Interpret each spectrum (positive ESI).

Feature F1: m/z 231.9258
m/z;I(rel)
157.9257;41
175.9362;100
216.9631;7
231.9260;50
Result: Tentative composition C4H4NNaO3PS2+.

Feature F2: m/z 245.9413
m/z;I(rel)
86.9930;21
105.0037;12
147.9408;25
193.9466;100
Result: Reads as inorganic or metal-containing ion.

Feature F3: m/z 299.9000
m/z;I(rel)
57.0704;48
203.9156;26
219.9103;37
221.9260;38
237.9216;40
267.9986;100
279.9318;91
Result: Reads as inorganic or metal-containing ion.

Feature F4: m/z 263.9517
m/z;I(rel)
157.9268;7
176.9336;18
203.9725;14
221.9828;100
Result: Reads as inorganic or metal-containing ion.

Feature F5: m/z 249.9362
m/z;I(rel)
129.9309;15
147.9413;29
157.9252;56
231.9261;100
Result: Reads as inorganic or metal-containing ion.

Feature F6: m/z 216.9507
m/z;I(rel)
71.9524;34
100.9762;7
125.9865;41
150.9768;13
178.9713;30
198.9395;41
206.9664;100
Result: Reads as inorganic or metal-containing ion.

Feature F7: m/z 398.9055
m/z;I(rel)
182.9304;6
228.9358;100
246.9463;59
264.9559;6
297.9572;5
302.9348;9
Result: Reads as inorganic or metal-containing ion.

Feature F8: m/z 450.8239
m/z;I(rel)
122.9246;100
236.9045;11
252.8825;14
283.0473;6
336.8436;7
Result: Reads as inorganic or metal-containing ion.

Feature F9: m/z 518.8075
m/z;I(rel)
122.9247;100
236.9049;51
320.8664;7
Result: Reads as inorganic or metal-containing ion.

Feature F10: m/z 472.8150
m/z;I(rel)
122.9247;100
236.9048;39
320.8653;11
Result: Reads as inorganic or metal-containing ion.

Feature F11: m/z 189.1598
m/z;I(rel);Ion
60.0814;100;C3H10N+
74.0719;24;
116.0708;24;C5H10NO2+
129.0034;8;
144.1136;10;
Result: Tentative composition C9H21N2O2+.

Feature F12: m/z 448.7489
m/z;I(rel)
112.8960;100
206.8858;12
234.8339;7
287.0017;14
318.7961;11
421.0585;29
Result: Reads as inorganic or metal-containing ion.

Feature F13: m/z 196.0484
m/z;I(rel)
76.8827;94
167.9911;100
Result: Tentative composition C6H11KN3O2+. Another ion of the same compound would help confirm this. Much of the strong signal is not assigned to this ion.

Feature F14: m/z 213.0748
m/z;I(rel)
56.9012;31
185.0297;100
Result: The ion is C6H14KN4O2+. Another ion of the same compound would help confirm this. Much of the strong signal is not assigned to this ion.

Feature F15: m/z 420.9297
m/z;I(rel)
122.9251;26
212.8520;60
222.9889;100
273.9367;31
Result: Reads as inorganic or metal-containing ion.
